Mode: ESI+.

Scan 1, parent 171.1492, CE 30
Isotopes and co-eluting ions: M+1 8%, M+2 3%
55.0552	11	C4H7+
57.0708	13	C4H9+
72.0452	100	C3H6NO+ (C6H13N lost)
83.0863	12	C6H11+ (C3H8N2O lost)
89.0717	46	C3H9N2O+ (C6H10 lost)
164.9949	16
165.0453	11
171.1498	44	C9H19N2O+ precursor
Assignment: Ion C9H19N2O+, likely [M+H]+ of C9H18N2O; structure open. RT = 10.2 min.
Possible structures for C9H18N2O [M+H]+ (probability): 3-Cyclohexyl-1,1-dimethylurea, CN(C)C(=O)NC1CCCCC1 (0.16); not listed (0.84)

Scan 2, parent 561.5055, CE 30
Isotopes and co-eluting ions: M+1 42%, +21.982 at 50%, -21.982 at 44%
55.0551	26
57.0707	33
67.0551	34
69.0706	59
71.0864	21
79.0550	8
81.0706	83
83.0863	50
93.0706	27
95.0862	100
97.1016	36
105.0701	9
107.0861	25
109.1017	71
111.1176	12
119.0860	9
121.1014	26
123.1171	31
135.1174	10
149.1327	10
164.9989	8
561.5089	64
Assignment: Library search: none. Formula: undetermined. Fragments with one fitting formula: 149.1327 C11H17+, 135.1174 C10H15+, 123.1171 C9H15+, 121.1014 C9H13+, 119.0860 C9H11+, 111.1176 C8H15+, 109.1017 C8H13+, 107.0861 C8H11+, 105.0701 C8H9+, 97.1016 C7H13+, 95.0862 C7H11+, 93.0706 C7H9+, 83.0863 C6H11+, 81.0706 C6H9+, 79.0550 C6H7+, 71.0864 C5H11+, 69.0706 C5H9+, 67.0551 C5H7+, 57.0707 C4H9+, 55.0551 C4H7+. RT = 10.2 min

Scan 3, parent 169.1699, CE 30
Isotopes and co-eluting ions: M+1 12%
57.0707	31	C4H9+
86.0971	100	C5H12N+ (C5H9N lost)
87.8881	12
111.1002	14
119.0432	14
160.0238	13
164.9936	20
169.1701	66	C10H21N2+ precursor
Assignment: Ion formula C10H21N2+; adduct and structure open. This scan alone may not settle the call. RT = 10.2 min

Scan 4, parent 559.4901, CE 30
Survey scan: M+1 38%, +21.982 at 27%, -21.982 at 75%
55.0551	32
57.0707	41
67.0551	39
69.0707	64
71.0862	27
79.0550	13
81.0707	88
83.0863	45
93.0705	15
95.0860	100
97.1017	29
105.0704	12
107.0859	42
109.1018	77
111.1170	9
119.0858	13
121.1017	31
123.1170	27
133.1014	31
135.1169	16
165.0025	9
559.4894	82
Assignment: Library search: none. Formula candidates: C37H67OS+ (100% of fragment height). Fragments with one fitting formula: 135.1169 C10H15+, 133.1014 C10H13+, 123.1170 C9H15+, 121.1017 C9H13+, 119.0858 C9H11+, 111.1170 C8H15+, 109.1018 C8H13+, 107.0859 C8H11+, 105.0704 C8H9+, 97.1017 C7H13+, 95.0860 C7H11+, 93.0705 C7H9+, 83.0863 C6H11+, 81.0707 C6H9+, 79.0550 C6H7+, 71.0862 C5H11+, 69.0707 C5H9+, 67.0551 C5H7+, 57.0707 C4H9+, 55.0551 C4H7+. RT = 10.2 min

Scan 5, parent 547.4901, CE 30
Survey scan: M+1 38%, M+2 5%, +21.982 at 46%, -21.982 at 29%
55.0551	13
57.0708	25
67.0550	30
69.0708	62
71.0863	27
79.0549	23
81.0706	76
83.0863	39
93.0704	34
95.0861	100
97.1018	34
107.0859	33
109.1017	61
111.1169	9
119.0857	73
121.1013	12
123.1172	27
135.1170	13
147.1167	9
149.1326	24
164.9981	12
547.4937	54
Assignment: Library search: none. Formula candidates: C36H67OS+ (89% of fragment height). Fragments with one fitting formula: 149.1326 C11H17+, 135.1170 C10H15+, 123.1172 C9H15+, 121.1013 C9H13+, 119.0857 C9H11+, 111.1169 C8H15+, 109.1017 C8H13+, 107.0859 C8H11+, 97.1018 C7H13+, 95.0861 C7H11+, 93.0704 C7H9+, 83.0863 C6H11+, 81.0706 C6H9+, 79.0549 C6H7+, 71.0863 C5H11+, 69.0708 C5H9+, 67.0550 C5H7+. RT = 10.3 min

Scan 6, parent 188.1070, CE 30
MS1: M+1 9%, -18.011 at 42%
115.9068	10
145.0885	51	C10H11N+•
146.0261	11
173.0838	100	C11H11NO+•
188.1072	40	C12H14NO+ precursor
Assignment: Tentative composition C12H14NO+. RT = 10.3 min.
Possible structures for C12H13NO [M+H]+ (probability): 7-methoxy-1,4-dimethylisoquinoline, COc1ccc2c(C)cnc(C)c2c1 (0.05); 6-methoxy-4,8-dimethylquinoline, COc1cc(C)c2nccc(C)c2c1 (in silico) (0.03); 7-methoxy-2,4-dimethylquinoline, COc1ccc2c(C)cc(C)nc2c1 (0.03); not listed (0.89)

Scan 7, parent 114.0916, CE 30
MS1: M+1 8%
58.0659	3	C3H8N+ (C3H4O lost)
68.0503	1	C4H6N+ (C2H6O lost)
69.0707	8	C5H9+ (CH3NO lost)
71.0497	1	C4H7O+ (C2H5N lost)
71.0862	1	C5H11+ (HNCO lost)
72.0816	2	C4H10N+ (C2H2O lost)
79.0549	11	C6H7+ (H2O + NH3 lost)
86.0971	1	C5H12N+ (CO lost)
96.0814	7	C6H10N+ (H2O lost)
97.0654	3	C6H9O+ (NH3 lost)
114.0918	100	C6H12NO+ precursor
Assignment: Likely Caprolactam, OC1=NCCCCC1 (C6H11NO, [M+H]+). RT = 10.3 min.
Possible structures for C6H11NO [M+H]+ (probability): Caprolactam, OC1=NCCCCC1 (0.72); not listed (0.28)

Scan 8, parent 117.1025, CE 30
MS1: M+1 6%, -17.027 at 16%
72.0452	71	C3H6NO+ (C2H7N lost)
74.0972	100	C4H12N+ (HNCO lost)
100.0762	56	C5H10NO+ (NH3 lost)
117.1027	16	C5H13N2O+ precursor
Assignment: Likely 1,1-diethylurea, CCN(CC)C(N)=O (C5H12N2O, [M+H]+). RT = 10.3 min.
Possible structures for C5H12N2O [M+H]+ (probability): 1,1-diethylurea, CCN(CC)C(N)=O (0.75); not listed (0.25)

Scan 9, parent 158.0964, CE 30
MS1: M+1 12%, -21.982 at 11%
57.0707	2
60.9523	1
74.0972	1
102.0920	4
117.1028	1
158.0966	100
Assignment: Tentative composition C11H12N+. This scan alone may not settle the call. RT = 10.3 min

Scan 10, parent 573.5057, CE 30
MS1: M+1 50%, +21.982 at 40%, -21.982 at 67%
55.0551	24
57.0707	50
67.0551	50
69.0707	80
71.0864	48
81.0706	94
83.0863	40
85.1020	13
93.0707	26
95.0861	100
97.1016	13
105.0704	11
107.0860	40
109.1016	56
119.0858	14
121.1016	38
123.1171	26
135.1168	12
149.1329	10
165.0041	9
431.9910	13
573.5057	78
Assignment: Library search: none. Formula candidates: C38H69OS+ (97% of fragment height). Fragments with one fitting formula: 149.1329 C11H17+, 135.1168 C10H15+, 123.1171 C9H15+, 121.1016 C9H13+, 119.0858 C9H11+, 109.1016 C8H13+, 107.0860 C8H11+, 105.0704 C8H9+, 97.1016 C7H13+, 95.0861 C7H11+, 93.0707 C7H9+, 85.1020 C6H13+, 83.0863 C6H11+, 81.0706 C6H9+, 71.0864 C5H11+, 69.0707 C5H9+, 67.0551 C5H7+, 57.0707 C4H9+, 55.0551 C4H7+. RT = 10.3 min

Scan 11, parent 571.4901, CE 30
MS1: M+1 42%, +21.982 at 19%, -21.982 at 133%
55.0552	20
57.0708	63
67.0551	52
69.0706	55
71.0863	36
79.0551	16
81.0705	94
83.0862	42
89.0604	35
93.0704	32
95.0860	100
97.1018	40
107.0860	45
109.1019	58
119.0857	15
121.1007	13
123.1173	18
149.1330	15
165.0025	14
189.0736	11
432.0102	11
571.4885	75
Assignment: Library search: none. Formula: undetermined. Fragments with one fitting formula: 149.1330 C11H17+, 123.1173 C9H15+, 119.0857 C9H11+, 109.1019 C8H13+, 107.0860 C8H11+, 97.1018 C7H13+, 95.0860 C7H11+, 93.0704 C7H9+, 89.0604 C4H9O2+, 83.0862 C6H11+, 81.0705 C6H9+, 79.0551 C6H7+, 71.0863 C5H11+, 69.0706 C5H9+, 67.0551 C5H7+. Often a marker: 89.0604 (polyethylene glycol unit); isomers are possible. RT = 10.3 min

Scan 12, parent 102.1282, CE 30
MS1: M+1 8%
58.0660	6	C3H8N+ (C3H8 lost)
59.0738	1
72.0817	3	C4H10N+ (C2H6 lost)
74.0609	3
74.0972	20	C4H12N+ (C2H4 lost)
102.1283	100	C6H16N+ precursor
Assignment: Likely Triethylamine, CCN(CC)CC (C6H15N, [M+H]+). RT = 10.3 min.
Possible structures for C6H15N [M+H]+ (probability): Triethylamine, CCN(CC)CC (0.76); not listed (0.24)

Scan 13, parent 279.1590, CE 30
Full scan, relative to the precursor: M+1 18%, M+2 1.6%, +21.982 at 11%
57.0708	10	C4H9+
149.0235	100	C8H5O3+
150.0270	5
Assignment: [M+H]+ of C16H22O4; a weak lead is Dibutyl phthalate, CCCCOC(=O)c1ccccc1C(=O)OCCCC or something close to it. RT = 10.3 min.
Possible structures for C16H22O4 [M+H]+ (probability): Dibutyl phthalate, CCCCOC(=O)c1ccccc1C(=O)OCCCC (0.68); Diisobutyl phthalate, CC(C)COC(=O)c1ccccc1C(=O)OCC(C)C (0.09); not listed (0.23)

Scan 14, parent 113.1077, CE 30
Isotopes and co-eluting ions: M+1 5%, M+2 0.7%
57.0456	4	C2H5N2+ (C4H8 lost)
58.0660	100	C3H8N+ (C3H5N lost)
69.0707	28	C5H9+ (CH4N2 lost)
72.0817	13	C4H10N+ (C2H3N lost)
79.0550	38
85.0768	10	C4H9N2+ (C2H4 lost)
96.0815	22	C6H10N+ (NH3 lost)
97.0656	10
113.1077	71	C6H13N2+ precursor
Assignment: Ion C6H13N2+, likely [M+H]+ of C6H12N2; structure open. RT = 10.3 min

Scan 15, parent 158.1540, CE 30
57.0708	10	C4H9+
61.9142	8
73.0132	8
74.0972	13	C4H12N+ (C5H8O lost)
102.0920	53	C5H12NO+ (C4H8 lost)
125.0737	10
158.1545	100	C9H20NO+ precursor
Assignment: Ion C9H20NO+, likely [M+H]+ of C9H19NO; structure open. The spectrum may be mixed. RT = 10.3 min

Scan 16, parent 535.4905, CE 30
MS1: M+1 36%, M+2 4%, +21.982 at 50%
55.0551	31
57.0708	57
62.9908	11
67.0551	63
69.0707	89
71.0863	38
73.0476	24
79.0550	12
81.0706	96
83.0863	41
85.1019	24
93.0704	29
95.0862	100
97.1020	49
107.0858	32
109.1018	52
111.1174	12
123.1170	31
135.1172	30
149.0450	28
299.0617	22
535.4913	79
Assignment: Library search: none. Formula: undetermined. Fragments with one fitting formula: 149.0450 C5H9O5+, 135.1172 C10H15+, 123.1170 C9H15+, 111.1174 C8H15+, 109.1018 C8H13+, 107.0858 C8H11+, 97.1020 C7H13+, 95.0862 C7H11+, 93.0704 C7H9+, 85.1019 C6H13+, 83.0863 C6H11+, 81.0706 C6H9+, 79.0550 C6H7+, 71.0863 C5H11+, 69.0707 C5H9+, 67.0551 C5H7+, 55.0551 C4H7+. RT = 10.3 min

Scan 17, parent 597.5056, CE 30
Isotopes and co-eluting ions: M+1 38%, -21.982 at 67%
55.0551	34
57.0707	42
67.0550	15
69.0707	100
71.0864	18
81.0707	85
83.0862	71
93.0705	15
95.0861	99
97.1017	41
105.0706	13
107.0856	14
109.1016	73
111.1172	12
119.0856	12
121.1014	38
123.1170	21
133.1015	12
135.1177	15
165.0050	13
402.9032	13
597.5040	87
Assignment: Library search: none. Formula: undetermined. Fragments with one fitting formula: 135.1177 C10H15+, 133.1015 C10H13+, 123.1170 C9H15+, 121.1014 C9H13+, 119.0856 C9H11+, 111.1172 C8H15+, 109.1016 C8H13+, 107.0856 C8H11+, 105.0706 C8H9+, 97.1017 C7H13+, 95.0861 C7H11+, 93.0705 C7H9+, 83.0862 C6H11+, 81.0707 C6H9+, 71.0864 C5H11+, 69.0707 C5H9+, 67.0550 C5H7+, 57.0707 C4H9+. RT = 10.3 min

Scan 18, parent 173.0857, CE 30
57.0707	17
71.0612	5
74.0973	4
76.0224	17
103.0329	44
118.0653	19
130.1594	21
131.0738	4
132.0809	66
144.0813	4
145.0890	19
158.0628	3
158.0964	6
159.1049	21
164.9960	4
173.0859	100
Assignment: Tentative composition C6H13N4S+. The spectrum may be mixed. RT = 10.3 min

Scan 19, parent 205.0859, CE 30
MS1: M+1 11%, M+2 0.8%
57.0708	14	C4H9+
121.0289	11	C7H5O2+ (C5H8O lost)
149.0236	100	C8H5O3+ (C4H8 lost)
Assignment: [M+H-H2O]+ of C12H14O4; probably Monobutyl phthalate, CCCCOC(=O)c1ccccc1C(=O)O or a near isomer. RT = 10.3 min.
Possible structures for C12H14O4 [M+H-H2O]+ (probability): Monobutyl phthalate, CCCCOC(=O)c1ccccc1C(=O)O (0.41); not listed (0.59)

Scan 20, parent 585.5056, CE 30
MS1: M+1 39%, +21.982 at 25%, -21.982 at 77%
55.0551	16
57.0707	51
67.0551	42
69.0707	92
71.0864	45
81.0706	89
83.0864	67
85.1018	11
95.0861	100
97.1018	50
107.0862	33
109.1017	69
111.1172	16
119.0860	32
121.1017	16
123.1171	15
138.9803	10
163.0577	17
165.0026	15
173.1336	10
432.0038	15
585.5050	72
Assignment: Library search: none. Formula candidates: C39H69OS+ (93% of fragment height). Top candidate: [M+H]+ of C39H68OS. If C39H69OS+: fragments: 173.1336 C13H17+, 163.0577 C10H11S+, 123.1171 C9H15+, 121.1017 C9H13+, 119.0860 C9H11+, 111.1172 C8H15+, 109.1017 C8H13+, 107.0862 C8H11+, 97.1018 C7H13+, 95.0861 C7H11+, 85.1018 C6H13+, 83.0864 C6H11+, 81.0706 C6H9+, 71.0864 C5H11+, 69.0707 C5H9+, 67.0551 C5H7+, 57.0707 C4H9+, 55.0551 C4H7+. RT = 10.3 min

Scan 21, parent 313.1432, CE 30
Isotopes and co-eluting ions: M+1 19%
91.0549	100	C7H7+
149.0234	30	C8H5O3+
164.9972	6
Assignment: [M+H]+ of C19H20O4; a weak lead is Benzyl butyl phthalate, CCCCOC(=O)c1ccccc1C(=O)OCc1ccccc1 or something close to it. RT = 10.3 min.
Possible structures for C19H20O4 [M+H]+ (probability): Benzyl butyl phthalate, CCCCOC(=O)c1ccccc1C(=O)OCc1ccccc1 (0.64); not listed (0.36)

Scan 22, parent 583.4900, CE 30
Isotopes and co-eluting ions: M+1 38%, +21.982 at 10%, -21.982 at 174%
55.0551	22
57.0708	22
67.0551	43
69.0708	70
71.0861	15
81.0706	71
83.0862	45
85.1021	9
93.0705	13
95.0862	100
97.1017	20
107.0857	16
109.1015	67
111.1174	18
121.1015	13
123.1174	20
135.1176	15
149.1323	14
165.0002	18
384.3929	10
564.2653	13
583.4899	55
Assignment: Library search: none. Formula: undetermined. Fragments with one fitting formula: 135.1176 C10H15+, 123.1174 C9H15+, 121.1015 C9H13+, 111.1174 C8H15+, 109.1015 C8H13+, 107.0857 C8H11+, 97.1017 C7H13+, 95.0862 C7H11+, 93.0705 C7H9+, 85.1021 C6H13+, 83.0862 C6H11+, 81.0706 C6H9+, 71.0861 C5H11+, 69.0708 C5H9+, 67.0551 C5H7+. RT = 10.3 min

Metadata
Organism or sample type: Homo sapiens
Acquired on: Thermo Q Exactive Orbitrap
Strain: 5637 bladder cancer cell line
Treatment: normoxia (control)
Method: positive mode, reversed phase
Material: cultured cells
Time: 24 h
Sample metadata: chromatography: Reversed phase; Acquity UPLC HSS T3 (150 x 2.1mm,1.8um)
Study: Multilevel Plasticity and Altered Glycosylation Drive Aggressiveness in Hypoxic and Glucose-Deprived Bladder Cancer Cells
